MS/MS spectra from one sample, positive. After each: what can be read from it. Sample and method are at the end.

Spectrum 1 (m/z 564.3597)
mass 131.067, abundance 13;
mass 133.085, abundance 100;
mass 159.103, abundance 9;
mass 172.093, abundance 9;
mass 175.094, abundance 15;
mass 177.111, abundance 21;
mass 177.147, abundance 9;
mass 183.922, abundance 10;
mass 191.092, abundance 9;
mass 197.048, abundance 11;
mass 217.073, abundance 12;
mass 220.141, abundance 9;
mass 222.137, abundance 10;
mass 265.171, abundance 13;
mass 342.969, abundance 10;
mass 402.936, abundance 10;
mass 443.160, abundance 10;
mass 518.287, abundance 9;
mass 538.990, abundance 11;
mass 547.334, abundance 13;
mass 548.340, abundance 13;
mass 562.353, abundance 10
Likely dodecaethylene glycol, OCCOCCOCCOCCOCCOCCOCCOCCOCCOCCOCCOCCO (C24H50O13, [M+NH4]+). Estimated probability 0.82. RT 13.4 min.
Peaks: 133.085 C6H13O3+; 159.103 C8H15O3+; 177.111 C8H17O4+; 177.147 C9H21O3+; 191.092 C8H15O5+; 547.334 C24H51O13+ loss of NH3
Chance of each structure for C24H50O13 [M+NH4]+: dodecaethylene glycol, OCCOCCOCCOCCOCCOCCOCCOCCOCCOCCOCCOCCO (82%); not listed (18%)

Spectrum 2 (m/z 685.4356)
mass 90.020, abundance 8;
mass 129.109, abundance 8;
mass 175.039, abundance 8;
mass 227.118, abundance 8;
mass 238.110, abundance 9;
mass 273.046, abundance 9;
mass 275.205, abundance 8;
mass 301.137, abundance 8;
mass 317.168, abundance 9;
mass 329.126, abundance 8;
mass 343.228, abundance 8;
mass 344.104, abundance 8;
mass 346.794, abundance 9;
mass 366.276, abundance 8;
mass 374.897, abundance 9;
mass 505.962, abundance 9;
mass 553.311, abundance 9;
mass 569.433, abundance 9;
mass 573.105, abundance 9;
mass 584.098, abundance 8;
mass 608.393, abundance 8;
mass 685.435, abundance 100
Ion formula probably C42H63NaO4P+. Another ion of the same compound would help confirm this. RT 18.5 min.

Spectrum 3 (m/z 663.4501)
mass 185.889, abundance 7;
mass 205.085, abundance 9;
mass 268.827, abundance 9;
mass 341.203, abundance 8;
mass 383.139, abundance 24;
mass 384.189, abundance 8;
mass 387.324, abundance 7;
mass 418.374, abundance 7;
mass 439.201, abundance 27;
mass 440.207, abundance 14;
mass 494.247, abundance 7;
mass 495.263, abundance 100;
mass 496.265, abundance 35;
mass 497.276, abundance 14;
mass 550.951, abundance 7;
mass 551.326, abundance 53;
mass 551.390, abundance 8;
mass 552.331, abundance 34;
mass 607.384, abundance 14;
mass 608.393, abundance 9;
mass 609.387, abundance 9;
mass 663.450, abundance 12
[M+H]+ of C42H63O4P; probably Tris(2,4-di-tert-butylphenyl)phosphate, CC(C)(C)c1ccc(OP(=O)(Oc2ccc(C(C)(C)C)cc2C(C)(C)C)Oc2ccc(C(C)(C)C)cc2C(C)(C)C)c(C(C)(C)C)c1 or a near isomer. Likely class: Organic phosphoric acids and derivatives. Estimated probability 0.71. RT 18.5 min.
Peaks: 383.139 C22H24O4P+; 439.201 C26H32O4P+; 495.263 C30H40O4P+ loss of C12H24; 497.276 C30H42O4P+ loss of C12H22; 551.326 C34H48O4P+ loss of C8H16; 663.450 C42H64O4P+ precursor
Chance of each structure for C42H63O4P [M+H]+: Tris(2,4-di-tert-butylphenyl)phosphate, CC(C)(C)c1ccc(OP(=O)(Oc2ccc(C(C)(C)C)cc2C(C)(C)C)Oc2ccc(C(C)(C)C)cc2C(C)(C)C)c(C(C)(C)C)c1 (45%); not listed (55%)

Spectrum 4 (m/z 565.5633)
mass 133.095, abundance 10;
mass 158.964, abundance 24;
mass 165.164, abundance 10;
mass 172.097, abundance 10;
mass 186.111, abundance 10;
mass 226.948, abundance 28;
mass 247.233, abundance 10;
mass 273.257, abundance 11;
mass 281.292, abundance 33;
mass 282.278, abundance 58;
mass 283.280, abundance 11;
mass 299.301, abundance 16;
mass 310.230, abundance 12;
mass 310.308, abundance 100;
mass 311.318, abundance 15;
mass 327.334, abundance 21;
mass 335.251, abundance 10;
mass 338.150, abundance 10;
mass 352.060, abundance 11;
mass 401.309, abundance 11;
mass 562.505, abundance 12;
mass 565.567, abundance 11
Ion formula probably C36H73N2O2+. Estimated probability 0.58. RT 19.0 min.
Peaks: 165.164 C12H21+; 273.257 C20H33+; 281.292 C18H37N2+; 282.278 C18H36NO+; 310.308 C20H40NO+; 327.334 C20H43N2O+; 565.567 C36H73N2O2+ precursor
Chance of each structure for C36H72N2O2 [M+H]+: N-[2-(hexadecanoylamino)ethyl]octadecanamide, CCCCCCCCCCCCCCCCCC(=O)NCCNC(=O)CCCCCCCCCCCCCCC (31%); N-[4-(hexadecanoylamino)butyl]hexadecanamide, CCCCCCCCCCCCCCCC(=O)NCCCCNC(=O)CCCCCCCCCCCCCCC (4%); not listed (65%)

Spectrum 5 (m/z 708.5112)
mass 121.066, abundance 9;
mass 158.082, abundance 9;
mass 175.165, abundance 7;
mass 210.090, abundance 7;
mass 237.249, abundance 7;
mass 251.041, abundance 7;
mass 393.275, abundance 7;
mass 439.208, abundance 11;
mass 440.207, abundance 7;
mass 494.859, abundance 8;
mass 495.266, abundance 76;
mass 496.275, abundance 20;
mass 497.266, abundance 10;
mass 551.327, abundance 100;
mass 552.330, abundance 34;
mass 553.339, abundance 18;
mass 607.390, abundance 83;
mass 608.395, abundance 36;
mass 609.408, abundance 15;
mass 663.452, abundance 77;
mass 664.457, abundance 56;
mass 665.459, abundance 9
Precursor loses C2H7N to 663.452. RT 14.8 min.

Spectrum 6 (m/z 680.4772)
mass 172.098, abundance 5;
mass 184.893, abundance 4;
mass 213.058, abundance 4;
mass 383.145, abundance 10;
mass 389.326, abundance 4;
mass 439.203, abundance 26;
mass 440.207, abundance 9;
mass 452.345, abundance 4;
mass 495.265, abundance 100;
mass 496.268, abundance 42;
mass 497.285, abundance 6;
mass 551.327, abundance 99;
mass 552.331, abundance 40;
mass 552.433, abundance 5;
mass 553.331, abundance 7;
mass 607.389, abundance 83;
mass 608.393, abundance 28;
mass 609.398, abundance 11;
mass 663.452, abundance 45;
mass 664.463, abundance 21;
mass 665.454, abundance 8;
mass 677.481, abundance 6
Ion formula probably C42H67NO4P+. Estimated probability 0.63. RT 18.8 min.
Peaks: 383.145 C22H24O4P+; 439.203 C26H32O4P+; 495.265 C30H40O4P+ loss of C12H27N; 497.285 C30H42O4P+ loss of C12H25N; 551.327 C34H48O4P+ loss of C8H19N; 607.389 C38H56O4P+ loss of C4H11N; 663.452 C42H64O4P+ loss of NH3

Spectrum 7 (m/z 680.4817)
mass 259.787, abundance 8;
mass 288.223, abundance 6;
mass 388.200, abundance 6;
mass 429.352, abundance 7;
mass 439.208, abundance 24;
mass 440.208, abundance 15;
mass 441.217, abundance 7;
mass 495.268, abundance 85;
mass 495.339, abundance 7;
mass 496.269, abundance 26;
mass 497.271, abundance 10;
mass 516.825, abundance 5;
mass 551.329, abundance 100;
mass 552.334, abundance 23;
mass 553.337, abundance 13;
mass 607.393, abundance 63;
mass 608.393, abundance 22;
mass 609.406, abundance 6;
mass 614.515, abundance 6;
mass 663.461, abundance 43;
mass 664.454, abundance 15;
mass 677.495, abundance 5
Ion formula probably C42H67NO4P+. Estimated probability 0.86. RT 15.1 min.
Peaks: 388.200 C22H31NO3P+; 439.208 C26H32O4P+; 441.217 C26H34O4P+; 495.268 C30H40O4P+ loss of C12H27N; 551.329 C34H48O4P+ loss of C8H19N; 607.393 C38H56O4P+ loss of C4H11N; 608.393 C37H55NO4P+ loss of C5H12; 609.406 C38H58O4P+ loss of C4H9N; 663.461 C42H64O4P+ loss of NH3; 664.454 C41H63NO4P+ loss of CH4

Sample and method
MS platform: maXis
Run type: blank
Study: Cave Bacteria Metabolic Profiling
Tags: Cave Bacteria
